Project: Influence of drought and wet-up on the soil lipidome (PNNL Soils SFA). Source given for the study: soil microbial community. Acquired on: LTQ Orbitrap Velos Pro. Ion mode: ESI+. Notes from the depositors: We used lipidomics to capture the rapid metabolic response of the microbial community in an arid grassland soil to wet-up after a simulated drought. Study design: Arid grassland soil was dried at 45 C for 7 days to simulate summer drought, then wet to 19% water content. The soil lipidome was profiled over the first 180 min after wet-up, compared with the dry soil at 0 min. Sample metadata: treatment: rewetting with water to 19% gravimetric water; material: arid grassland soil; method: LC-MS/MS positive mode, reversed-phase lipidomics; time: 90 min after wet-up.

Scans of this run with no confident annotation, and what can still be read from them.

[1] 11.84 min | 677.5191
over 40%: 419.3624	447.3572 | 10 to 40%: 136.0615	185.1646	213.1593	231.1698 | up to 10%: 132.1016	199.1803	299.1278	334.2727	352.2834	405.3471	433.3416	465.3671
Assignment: Candidate ion formulas, none certain: C38H69N4O6+ (score 0.20, explains 91%). Low-mass fragments fit 136.0615 C5H6N5+, 132.1016 C6H14NO2+. Often a marker: 136.0615 (protonated adenine); isomers are possible.

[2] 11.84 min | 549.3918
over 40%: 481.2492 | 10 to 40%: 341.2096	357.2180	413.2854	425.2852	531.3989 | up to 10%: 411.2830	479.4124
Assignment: Ion formula probably C36H53O4+. This scan alone may not settle the call. Some main peaks are unassigned, so the spectrum may be mixed.

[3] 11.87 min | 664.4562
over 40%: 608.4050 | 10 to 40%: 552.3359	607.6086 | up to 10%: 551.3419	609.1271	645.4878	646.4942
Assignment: Ion formula probably C42H64O4P+. What was isolated is the M+1 isotope of that ion.

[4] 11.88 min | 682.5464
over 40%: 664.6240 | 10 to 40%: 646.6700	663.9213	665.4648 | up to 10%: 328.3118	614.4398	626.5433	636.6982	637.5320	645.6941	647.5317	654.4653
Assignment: Ion formula probably C37H72N5O6+. Another ion of the same compound would help confirm this. Some main peaks are unassigned, so the spectrum may be mixed.

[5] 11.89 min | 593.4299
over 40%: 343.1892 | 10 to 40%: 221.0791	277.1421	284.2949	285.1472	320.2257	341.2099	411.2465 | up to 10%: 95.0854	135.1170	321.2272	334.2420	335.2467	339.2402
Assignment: Low-mass fragments fit 135.1170 C10H15+, 95.0854 C7H11+.

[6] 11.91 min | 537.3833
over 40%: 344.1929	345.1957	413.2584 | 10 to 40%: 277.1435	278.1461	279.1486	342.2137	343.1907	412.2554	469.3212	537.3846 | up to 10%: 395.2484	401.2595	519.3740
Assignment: Ion formula probably C35H51O4+. What was isolated is the M+2 isotope of that ion.

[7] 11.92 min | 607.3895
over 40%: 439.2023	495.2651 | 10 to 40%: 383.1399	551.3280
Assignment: Likely formula C38H55O4P ([M+H]+, ion C38H56O4P+). Class: Organic phosphoric acids and derivatives. Estimated probability 0.88.
Possible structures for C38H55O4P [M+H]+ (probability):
- CC(C)(C)c1ccc(OP(=O)(Oc2ccc(C(C)(C)C)cc2C(C)(C)C)Oc2ccc(C(C)(C)C)cc2C(C)(C)C)cc1 (in silico) 16%
- (2-tert-butylphenyl) bis(2,4-ditert-butylphenyl) phosphate, CC(C)(C)c1ccc(OP(=O)(Oc2ccccc2C(C)(C)C)Oc2ccc(C(C)(C)C)cc2C(C)(C)C)c(C(C)(C)C)c1 4%
- something else 80%
Peak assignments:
- 383.1399: C22H24O4P+
- 439.2023: C26H32O4P+
- 495.2651: C30H40O4P+
- 551.3280: C34H48O4P+ loss of C4H8

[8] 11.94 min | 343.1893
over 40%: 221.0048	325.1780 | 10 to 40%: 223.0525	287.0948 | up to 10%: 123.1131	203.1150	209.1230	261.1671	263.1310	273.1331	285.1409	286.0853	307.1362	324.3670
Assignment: Ion formula probably C21H27O4+. Possibly formed in the source. Some main peaks are unassigned, so the spectrum may be mixed.

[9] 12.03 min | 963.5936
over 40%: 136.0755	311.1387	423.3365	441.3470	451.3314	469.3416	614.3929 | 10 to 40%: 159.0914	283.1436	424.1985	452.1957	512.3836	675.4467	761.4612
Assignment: Low-mass fragments fit 159.0914 C10H11N2+, 136.0755 C8H10NO+. Often a marker: 159.0914 (tryptophan immonium), 136.0755 (tyrosine immonium); isomers are possible.

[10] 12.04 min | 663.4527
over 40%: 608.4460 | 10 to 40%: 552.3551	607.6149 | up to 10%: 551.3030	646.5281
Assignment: Composition C42H64O4P+; not identified further. This scan alone may not settle the call. Some main peaks are unassigned, so the spectrum may be mixed.

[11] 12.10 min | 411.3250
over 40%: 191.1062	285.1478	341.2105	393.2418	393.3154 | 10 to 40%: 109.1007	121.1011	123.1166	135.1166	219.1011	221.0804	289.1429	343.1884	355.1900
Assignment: Composition C28H43O2+; not identified further. Another ion of the same compound would help confirm this. Estimated probability 0.96.
Peak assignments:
- 109.1007: C8H13+
- 121.1011: C9H13+
- 123.1166: C9H15+
- 135.1166: C10H15+
- 191.1062: C12H15O2+
- 393.3154: C28H41O+ loss of H2O

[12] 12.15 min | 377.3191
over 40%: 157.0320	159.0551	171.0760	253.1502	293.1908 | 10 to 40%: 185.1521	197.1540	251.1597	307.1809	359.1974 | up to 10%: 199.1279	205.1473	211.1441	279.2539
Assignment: Ion formula probably C28H41+. This scan alone may not settle the call. Some main peaks are unassigned, so the spectrum may be mixed.

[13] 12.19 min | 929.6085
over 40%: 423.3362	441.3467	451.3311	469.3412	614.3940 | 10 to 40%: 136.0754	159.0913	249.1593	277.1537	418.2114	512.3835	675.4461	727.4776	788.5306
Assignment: Low-mass fragments fit 159.0913 C10H11N2+, 136.0754 C8H10NO+. Often a marker: 159.0913 (tryptophan immonium), 136.0754 (tyrosine immonium); isomers are possible.

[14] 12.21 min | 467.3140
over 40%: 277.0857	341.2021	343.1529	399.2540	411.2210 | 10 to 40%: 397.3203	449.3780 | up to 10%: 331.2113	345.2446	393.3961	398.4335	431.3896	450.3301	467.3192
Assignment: Ion formula probably C30H43O4+. This scan alone may not settle the call. Some main peaks are unassigned, so the spectrum may be mixed.

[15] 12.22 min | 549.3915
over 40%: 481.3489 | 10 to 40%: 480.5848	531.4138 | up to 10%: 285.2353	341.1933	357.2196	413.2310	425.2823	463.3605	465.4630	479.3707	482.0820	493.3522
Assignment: Ion formula probably C36H53O4+. This scan alone may not settle the call.

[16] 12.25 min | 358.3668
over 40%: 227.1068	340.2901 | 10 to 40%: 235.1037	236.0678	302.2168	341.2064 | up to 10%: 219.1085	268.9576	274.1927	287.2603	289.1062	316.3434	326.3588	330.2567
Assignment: Ion formula probably C22H48NO2+. This scan alone may not settle the call.

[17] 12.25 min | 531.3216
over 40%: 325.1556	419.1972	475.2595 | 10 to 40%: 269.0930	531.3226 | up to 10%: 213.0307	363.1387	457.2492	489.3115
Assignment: Candidate ion formulas, none certain: C31H48O5P+ (score 0.58, explains 93%). If C31H48O5P+: fragments: 475.2595 C27H40O5P+, 419.1972 C23H32O5P+, 325.1556 C17H26O4P+, 269.0930 C13H18O4P+, 213.0307 C9H10O4P+. Precursor loses C4H8 to 475.2595.

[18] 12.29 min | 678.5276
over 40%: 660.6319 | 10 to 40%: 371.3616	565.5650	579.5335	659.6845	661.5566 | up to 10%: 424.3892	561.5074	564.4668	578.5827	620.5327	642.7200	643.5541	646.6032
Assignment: Reads as inorganic or metal-containing ion. Estimated probability 0.65.

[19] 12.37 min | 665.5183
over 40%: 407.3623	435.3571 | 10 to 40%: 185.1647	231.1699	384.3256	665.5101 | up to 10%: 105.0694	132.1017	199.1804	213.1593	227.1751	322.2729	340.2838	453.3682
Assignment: Likely formula C37H68N4O6 ([M+H]+, ion C37H69N4O6+). Estimated probability 0.86.
Peak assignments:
- 185.1647: C10H21N2O+
- 199.1804: C11H23N2O+
- 213.1593: C11H21N2O2+
- 227.1751: C12H23N2O2+
- 231.1699: C11H23N2O3+
- 322.2729: C20H36NO2+
- 340.2838: C20H38NO3+
- 384.3256: C26H42NO+
- 407.3623: C25H47N2O2+
- 435.3571: C26H47N2O3+
- 453.3682: C26H49N2O4+

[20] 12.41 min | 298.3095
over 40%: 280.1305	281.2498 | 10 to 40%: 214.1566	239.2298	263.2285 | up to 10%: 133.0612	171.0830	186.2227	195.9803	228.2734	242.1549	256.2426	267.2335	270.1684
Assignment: Ion formula probably C19H40NO+.

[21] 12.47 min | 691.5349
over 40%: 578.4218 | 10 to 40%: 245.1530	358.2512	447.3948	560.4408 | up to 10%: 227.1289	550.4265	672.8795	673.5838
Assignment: Reads as inorganic or metal-containing ion. This scan alone may not settle the call. Estimated probability 0.78.

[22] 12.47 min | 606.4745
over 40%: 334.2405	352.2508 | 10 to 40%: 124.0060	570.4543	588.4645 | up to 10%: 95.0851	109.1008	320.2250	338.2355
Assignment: Likely formula C33H67NO6S ([M+H]+, ion C33H68NO6S+). Class: Fatty Acyls. Estimated probability 0.86.
Possible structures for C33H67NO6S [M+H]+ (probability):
- CC(C)CCCCCCCCCCCC(O)C(=O)NC(CS(=O)(=O)O)C(O)CCCCCCCCCCCC(C)C (in silico) 7%
- CCCCCCCCCCCCCCC(O)C(=O)NC(CS(=O)(=O)O)C(O)CCCCCCCCCCCCCC 4%
- something else 89%
Peak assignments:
- 124.0060: C2H6NO3S+
- 334.2405: C17H36NO3S+
- 352.2508: C17H38NO4S+
- 570.4543: C33H64NO4S+ loss of 2 H2O
- 588.4645: C33H66NO5S+ loss of H2O

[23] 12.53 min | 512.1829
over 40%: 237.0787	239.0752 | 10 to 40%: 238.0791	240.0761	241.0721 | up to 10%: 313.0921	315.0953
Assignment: Candidate ion formulas, none certain: C20H31N3NaO11+ (score 0.45, explains 82%).

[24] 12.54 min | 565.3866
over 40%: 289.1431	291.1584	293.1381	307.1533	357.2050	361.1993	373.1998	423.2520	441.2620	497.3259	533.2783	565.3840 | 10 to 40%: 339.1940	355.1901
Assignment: Likely formula C36H52O5 ([M+H]+, ion C36H53O5+). Class: Prenol lipids. Estimated probability 0.77.
Possible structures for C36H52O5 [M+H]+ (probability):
- CCC(C)C(=O)C12C(=O)C3=C(OC(C)(C)C4OC34)C(CC=C(C)C)(CC(CC=C(C)C)C1(C)CCC=C(C)C)C2=O (in silico) 10%
- CCC(C)C(=O)C12C(=O)C3(CC=C(C)CCC=C(C)C)CC(C(C4OC4(C)C)C(CC=C(C)C)(C3=O)C1=O)C2(C)C 4%
- something else 86%
Peak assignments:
- 289.1431: C17H21O4+
- 291.1584: C17H23O4+
- 293.1381: C16H21O5+
- 307.1533: C17H23O5+
- 339.1940: C22H27O3+
- 355.1901: C22H27O4+
- 357.2050: C22H29O4+
- 361.1993: C21H29O5+
- 373.1998: C22H29O5+
- 423.2520: C27H35O4+
- 441.2620: C27H37O5+
- 497.3259: C31H45O5+ loss of C5H8
- 565.3840: C36H53O5+ precursor

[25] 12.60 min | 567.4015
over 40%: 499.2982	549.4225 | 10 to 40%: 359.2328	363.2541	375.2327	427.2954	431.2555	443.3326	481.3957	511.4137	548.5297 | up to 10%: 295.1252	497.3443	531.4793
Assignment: Ion formula probably C36H55O5+. This scan alone may not settle the call. Some main peaks are unassigned, so the spectrum may be mixed.

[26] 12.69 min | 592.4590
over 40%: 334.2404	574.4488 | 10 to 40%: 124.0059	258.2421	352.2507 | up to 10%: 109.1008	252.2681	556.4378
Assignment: [M+H]+ of C32H65NO6S; a weak lead is CC(C)CCCCCCCCCCCC(O)C(CS(=O)(=O)O)NC(=O)C(O)CCCCCCCCCCC(C)C or something close to it. Estimated probability 0.52.
Possible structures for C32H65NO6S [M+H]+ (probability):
- CC(C)CCCCCCCCCCCC(O)C(CS(=O)(=O)O)NC(=O)C(O)CCCCCCCCCCC(C)C 40%
- CCCCCCCCCCCCCCC(O)C(CS(=O)(=O)O)NC(=O)C(O)CCCCCCCCCCCCC 10%
- something else 50%
Peak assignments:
- 124.0059: C2H6NO3S+
- 258.2421: C15H32NO2+
- 334.2404: C17H36NO3S+
- 352.2507: C17H38NO4S+
- 574.4488: C32H64NO5S+ loss of H2O

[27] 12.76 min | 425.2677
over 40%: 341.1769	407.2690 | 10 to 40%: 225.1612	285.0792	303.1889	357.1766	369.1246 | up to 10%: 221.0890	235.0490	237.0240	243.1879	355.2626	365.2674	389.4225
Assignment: Ion formula probably C27H37O4+. This scan alone may not settle the call. Some main peaks are unassigned, so the spectrum may be mixed.

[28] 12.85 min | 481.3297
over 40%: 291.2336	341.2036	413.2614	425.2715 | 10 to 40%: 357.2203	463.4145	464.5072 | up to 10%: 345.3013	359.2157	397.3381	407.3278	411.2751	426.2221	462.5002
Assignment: Ion formula probably C31H45O4+. This scan alone may not settle the call. Some main peaks are unassigned, so the spectrum may be mixed.

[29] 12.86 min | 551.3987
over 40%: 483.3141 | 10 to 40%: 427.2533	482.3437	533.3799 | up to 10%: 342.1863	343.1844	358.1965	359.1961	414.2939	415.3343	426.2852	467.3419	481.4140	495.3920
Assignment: Ion formula probably C36H53O4+. What was isolated is the M+2 isotope of that ion.
